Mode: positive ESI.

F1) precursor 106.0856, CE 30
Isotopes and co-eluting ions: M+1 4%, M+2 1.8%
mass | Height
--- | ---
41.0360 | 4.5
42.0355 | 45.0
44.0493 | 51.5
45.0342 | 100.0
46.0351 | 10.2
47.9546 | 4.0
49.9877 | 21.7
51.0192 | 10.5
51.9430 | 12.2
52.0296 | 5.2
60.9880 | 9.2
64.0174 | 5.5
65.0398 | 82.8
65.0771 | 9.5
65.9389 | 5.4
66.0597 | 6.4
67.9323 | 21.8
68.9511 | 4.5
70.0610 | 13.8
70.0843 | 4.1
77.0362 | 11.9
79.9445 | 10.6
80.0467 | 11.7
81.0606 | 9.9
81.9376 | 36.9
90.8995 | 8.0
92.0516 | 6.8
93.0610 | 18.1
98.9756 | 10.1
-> Best ion formula, uncertain: C4H12NO2+. Much of the strong signal is not assigned to this ion. Eluted at 108 s.

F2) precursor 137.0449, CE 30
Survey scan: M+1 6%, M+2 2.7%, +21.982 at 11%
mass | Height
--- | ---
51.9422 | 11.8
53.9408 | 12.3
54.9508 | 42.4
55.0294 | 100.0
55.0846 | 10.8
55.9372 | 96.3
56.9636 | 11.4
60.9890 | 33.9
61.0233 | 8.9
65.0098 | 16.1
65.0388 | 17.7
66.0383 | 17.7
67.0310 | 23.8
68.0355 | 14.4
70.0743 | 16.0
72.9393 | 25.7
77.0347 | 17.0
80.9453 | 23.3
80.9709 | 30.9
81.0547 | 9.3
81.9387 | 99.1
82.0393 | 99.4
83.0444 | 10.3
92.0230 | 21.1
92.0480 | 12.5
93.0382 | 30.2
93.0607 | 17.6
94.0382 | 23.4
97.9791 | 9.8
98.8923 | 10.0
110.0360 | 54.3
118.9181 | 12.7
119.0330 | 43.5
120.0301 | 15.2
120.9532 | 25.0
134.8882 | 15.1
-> Composition C5H5N4O+; not identified further. A better scan would help confirm this. Much of the strong signal is not assigned to this ion. Eluted at 132 s.

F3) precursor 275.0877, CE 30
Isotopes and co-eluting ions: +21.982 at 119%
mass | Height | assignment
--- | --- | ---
43.0200 | 6.9 | 
45.0344 | 34.3 | C2H5O+
57.0335 | 8.8 | C3H5O+
60.0814 | 11.0 | 
85.0284 | 100.0 | C4H5O2+
85.1079 | 5.8 | 
86.0935 | 5.0 | 
87.0444 | 15.5 | C4H7O2+
89.0633 | 4.8 | 
98.9812 | 8.8 | 
115.0378 | 7.1 | C5H7O3+
124.9978 | 6.0 | 
198.9296 | 10.2 | 
-> Best ion formula, uncertain: C8H20O8P+. A better scan would help confirm this. Eluted at 129 s.

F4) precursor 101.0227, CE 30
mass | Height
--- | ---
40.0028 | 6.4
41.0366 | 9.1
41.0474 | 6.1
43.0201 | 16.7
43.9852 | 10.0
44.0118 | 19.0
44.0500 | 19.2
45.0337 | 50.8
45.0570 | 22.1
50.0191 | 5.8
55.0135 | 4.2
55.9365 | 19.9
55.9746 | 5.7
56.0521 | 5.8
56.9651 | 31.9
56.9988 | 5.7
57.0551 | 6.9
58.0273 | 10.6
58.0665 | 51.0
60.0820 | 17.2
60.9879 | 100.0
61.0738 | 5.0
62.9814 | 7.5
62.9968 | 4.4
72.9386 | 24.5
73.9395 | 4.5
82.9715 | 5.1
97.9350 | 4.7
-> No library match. No confident formula. Fragments with one fitting formula: 45.0337 C2H5O+. Eluted at 114 s.

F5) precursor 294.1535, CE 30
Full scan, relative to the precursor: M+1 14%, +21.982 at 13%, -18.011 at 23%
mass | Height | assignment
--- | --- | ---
43.0191 | 9.1 | C2H3O+
45.0348 | 20.8 | C2H5O+
57.0324 | 9.8 | C3H5O+
60.0412 | 7.3 | 
69.0330 | 22.4 | C4H5O+
69.0723 | 23.5 | 
70.0660 | 14.3 | C4H8N+
81.0366 | 21.4 | 
81.0680 | 8.9 | 
83.0509 | 8.9 | 
84.0430 | 10.0 | 
85.0255 | 20.3 | 
86.0965 | 100.0 | C5H12N+
87.0308 | 26.5 | 
87.0993 | 6.4 | 
88.0402 | 7.8 | C3H6NO2+
97.0269 | 26.5 | 
97.0577 | 9.8 | 
98.0963 | 32.6 | C6H12N+
99.0973 | 9.5 | 
112.0383 | 11.0 | C5H6NO2+
113.9641 | 15.0 | 
114.0498 | 6.3 | 
116.1037 | 17.1 | 
122.9779 | 7.9 | 
127.0398 | 14.3 | C6H7O3+
128.1024 | 20.7 | 
132.1043 | 7.7 | 
143.0568 | 12.2 | 
158.9720 | 6.3 | 
161.0620 | 11.4 | 
212.1299 | 24.7 | C11H18NO3+ (CH6O4 lost)
213.1355 | 7.1 | 
230.1395 | 58.3 | C11H20NO4+ (CH2O2 + H2O lost)
231.1371 | 13.0 | 
258.1307 | 8.2 | 
-> C12H24NO7+; most likely C12H23NO7 as [M+H]+. No structure assigned. Eluted at 117 s.
Chance of each structure for C12H23NO7 [M+H]+: 0.21 CC(C)(C)C(N)C(=O)OCC(=O)C(O)C(O)C(O)CO; 0.79 none of these

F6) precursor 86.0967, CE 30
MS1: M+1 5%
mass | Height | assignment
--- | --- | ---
41.0393 | 20.6 | C3H5+ (C2H7N lost)
42.0351 | 23.2 | C2H4N+ (C3H8 lost)
43.0427 | 5.0 | 
44.0504 | 43.3 | C2H6N+ (C3H6 lost)
55.9343 | 24.8 | 
56.0503 | 100.0 | C3H6N+ (C2H6 lost)
57.0571 | 26.8 | 
70.0667 | 7.7 | 
79.9426 | 7.8 | 
81.9378 | 93.1 | 
82.0113 | 4.9 | 
-> Best ion formula, uncertain: C5H12N+. The call may need more than this one scan. Eluted at 111 s.

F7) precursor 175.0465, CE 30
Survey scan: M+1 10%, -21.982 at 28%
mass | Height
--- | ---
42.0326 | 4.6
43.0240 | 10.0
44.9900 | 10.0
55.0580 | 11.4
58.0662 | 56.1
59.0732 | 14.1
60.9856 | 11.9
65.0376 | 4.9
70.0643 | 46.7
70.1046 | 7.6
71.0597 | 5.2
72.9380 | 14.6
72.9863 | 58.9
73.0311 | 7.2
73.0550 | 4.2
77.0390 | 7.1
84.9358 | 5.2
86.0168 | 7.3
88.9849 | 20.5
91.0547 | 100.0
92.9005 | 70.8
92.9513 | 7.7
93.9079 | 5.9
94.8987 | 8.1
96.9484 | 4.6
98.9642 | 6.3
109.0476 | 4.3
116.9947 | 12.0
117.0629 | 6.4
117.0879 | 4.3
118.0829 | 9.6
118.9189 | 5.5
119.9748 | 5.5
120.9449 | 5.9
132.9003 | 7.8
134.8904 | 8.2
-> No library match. No confident formula. Fragments with one fitting formula: 77.0390 C6H5+, 71.0597 C3H7N2+. Eluted at 131 s.

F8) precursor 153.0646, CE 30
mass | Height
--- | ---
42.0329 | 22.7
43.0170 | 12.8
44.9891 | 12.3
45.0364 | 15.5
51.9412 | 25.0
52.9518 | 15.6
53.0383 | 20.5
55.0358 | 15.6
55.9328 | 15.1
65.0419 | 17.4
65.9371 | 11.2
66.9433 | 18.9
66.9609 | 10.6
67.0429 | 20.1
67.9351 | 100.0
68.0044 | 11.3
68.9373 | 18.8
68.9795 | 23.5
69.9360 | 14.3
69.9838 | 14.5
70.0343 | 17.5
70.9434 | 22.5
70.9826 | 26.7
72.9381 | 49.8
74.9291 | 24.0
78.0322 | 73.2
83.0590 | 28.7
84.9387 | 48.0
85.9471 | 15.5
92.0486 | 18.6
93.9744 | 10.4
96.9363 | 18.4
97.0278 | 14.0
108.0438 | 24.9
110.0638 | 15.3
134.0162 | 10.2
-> Best ion formula, uncertain: C7H9N2O2+. Much of the strong signal is not assigned to this ion. Eluted at 138 s.

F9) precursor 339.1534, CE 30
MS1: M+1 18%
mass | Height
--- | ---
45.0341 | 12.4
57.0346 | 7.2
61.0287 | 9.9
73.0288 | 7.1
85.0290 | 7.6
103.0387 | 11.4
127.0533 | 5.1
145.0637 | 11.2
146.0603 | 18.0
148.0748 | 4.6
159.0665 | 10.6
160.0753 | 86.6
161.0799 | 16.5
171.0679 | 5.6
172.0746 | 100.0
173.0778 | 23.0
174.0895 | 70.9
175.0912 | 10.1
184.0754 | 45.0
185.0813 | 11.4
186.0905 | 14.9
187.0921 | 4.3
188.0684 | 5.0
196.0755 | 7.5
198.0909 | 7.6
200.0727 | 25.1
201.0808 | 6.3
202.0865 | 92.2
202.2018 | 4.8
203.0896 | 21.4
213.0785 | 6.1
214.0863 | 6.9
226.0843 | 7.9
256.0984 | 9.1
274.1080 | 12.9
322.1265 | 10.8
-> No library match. No confident formula. Fragments with one fitting formula: 103.0387 C4H7O3+, 85.0290 C4H5O2+, 73.0288 C3H5O2+, 61.0287 C2H5O2+, 57.0346 C3H5O+, 45.0341 C2H5O+. Eluted at 102 s.

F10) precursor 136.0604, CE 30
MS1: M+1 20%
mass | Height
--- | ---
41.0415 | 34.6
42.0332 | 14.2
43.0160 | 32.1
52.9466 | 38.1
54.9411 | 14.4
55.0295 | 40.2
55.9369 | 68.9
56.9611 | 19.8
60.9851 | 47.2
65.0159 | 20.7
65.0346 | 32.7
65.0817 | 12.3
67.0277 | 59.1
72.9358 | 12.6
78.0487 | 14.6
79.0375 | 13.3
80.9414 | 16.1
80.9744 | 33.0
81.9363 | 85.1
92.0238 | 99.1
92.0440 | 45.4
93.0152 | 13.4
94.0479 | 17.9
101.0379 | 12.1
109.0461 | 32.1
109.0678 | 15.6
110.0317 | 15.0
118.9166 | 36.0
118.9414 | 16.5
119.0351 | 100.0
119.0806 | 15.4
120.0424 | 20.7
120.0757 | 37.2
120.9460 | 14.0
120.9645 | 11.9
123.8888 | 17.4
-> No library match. No confident formula. Precursor loses NH3 to 119.0351. Fragments with one fitting formula: 55.0295 C2H3N2+, 42.0332 C2H4N+. Eluted at 118 s.

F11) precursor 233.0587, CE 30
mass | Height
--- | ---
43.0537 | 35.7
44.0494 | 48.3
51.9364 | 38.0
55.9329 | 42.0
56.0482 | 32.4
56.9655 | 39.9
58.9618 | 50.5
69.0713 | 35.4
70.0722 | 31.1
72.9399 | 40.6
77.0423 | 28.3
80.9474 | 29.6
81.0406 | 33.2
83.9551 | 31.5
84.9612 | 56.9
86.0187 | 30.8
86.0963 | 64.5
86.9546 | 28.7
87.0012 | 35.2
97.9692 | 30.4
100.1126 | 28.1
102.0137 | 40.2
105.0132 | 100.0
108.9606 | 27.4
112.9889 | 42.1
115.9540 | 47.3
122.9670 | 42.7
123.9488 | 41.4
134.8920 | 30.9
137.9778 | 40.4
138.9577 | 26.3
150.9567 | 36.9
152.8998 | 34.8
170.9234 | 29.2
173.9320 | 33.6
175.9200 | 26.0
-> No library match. No confident formula. Precursor loses C6H10O4 to 87.0012. Fragments with one fitting formula: 86.0963 C5H12N+, 44.0494 C2H6N+, 43.0537 C3H7+. Possible markers: 86.0963 (leucine or isoleucine immonium). Eluted at 119 s.

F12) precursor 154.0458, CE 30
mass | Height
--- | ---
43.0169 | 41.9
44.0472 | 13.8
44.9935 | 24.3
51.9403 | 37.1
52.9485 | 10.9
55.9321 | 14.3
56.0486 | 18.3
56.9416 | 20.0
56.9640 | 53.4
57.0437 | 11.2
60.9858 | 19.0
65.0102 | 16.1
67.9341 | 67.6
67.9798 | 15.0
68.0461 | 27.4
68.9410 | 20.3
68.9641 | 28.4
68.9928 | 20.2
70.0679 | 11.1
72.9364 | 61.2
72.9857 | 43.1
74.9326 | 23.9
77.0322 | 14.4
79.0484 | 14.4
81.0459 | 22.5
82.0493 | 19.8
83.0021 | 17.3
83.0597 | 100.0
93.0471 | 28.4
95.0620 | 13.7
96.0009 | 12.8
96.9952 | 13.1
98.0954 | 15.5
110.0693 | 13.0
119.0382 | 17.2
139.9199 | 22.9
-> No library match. No confident formula. Precursor loses C3H2O3 to 68.0461. Fragments with one fitting formula: 81.0459 C4H5N2+, 56.0486 C3H6N+, 43.0169 C2H3O+. Eluted at 97 s.

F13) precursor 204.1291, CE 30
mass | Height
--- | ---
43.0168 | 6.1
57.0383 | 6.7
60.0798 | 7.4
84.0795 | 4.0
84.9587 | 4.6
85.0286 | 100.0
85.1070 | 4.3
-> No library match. No confident formula. Fragments with one fitting formula: 60.0798 C3H10N+. Eluted at 103 s.

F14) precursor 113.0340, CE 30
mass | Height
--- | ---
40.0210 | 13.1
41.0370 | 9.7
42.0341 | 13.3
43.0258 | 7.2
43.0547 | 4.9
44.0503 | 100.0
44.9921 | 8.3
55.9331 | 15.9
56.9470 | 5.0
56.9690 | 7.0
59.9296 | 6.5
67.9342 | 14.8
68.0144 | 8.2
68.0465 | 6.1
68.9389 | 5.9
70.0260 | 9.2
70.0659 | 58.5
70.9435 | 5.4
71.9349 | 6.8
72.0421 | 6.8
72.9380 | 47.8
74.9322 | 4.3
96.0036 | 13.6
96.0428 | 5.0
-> Composition C4H5N2O2+; not identified further. A better scan would help confirm this. Much of the strong signal is not assigned to this ion. Eluted at 100 s.

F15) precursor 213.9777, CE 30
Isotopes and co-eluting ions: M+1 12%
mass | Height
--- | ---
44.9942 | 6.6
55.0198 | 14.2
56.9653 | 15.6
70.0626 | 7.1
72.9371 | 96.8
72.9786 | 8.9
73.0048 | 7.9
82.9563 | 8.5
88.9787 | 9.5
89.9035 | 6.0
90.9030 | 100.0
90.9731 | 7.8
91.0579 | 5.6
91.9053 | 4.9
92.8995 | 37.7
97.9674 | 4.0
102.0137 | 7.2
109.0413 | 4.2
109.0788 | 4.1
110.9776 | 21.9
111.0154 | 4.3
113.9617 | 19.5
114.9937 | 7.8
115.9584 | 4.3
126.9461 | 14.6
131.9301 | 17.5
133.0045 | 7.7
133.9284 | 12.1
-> Likely inorganic or metal-containing ion. Eluted at 112 s.

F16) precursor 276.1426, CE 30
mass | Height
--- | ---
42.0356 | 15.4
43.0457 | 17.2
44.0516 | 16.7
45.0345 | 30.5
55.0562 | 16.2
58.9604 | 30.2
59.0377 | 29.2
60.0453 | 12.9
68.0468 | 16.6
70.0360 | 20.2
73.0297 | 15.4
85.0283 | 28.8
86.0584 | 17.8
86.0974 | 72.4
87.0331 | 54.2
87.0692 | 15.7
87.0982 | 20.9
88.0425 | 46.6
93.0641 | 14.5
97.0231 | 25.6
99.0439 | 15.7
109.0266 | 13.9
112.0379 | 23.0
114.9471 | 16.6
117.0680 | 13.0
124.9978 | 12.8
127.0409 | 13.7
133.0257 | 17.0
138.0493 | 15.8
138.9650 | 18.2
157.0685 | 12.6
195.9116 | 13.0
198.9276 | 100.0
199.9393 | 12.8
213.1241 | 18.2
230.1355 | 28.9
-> Composition C12H22NO6+; not identified further. This ion alone may not settle the call. Much of the strong signal is not assigned to this ion. Eluted at 123 s.

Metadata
Instrument: Agilent 6530 QTOF
Study design: Male mice were fed a low-fat diet, a high-fat diet, or a high-fat diet followed by reversal to low-fat diet. Serum metabolomes and lipidomes were profiled to test whether obesity and weight loss cause reversible metabolic changes.
Method: metabolomics, positive mode, reversed phase C18, Agilent 6530 QTOF
Run type: pooled QC
Sample metadata: chromatography: Reversed phase; Agilent ZORBAX Eclipse Plus C18 (50 x 2.1mm,1.8um); material: Blood (serum)
Project: A multi-omic census reveals obesity-associated microRNA miR-let-7 as novel instigator of adipose mitochondrial dysfunction and of intergenerational metabolic decline.
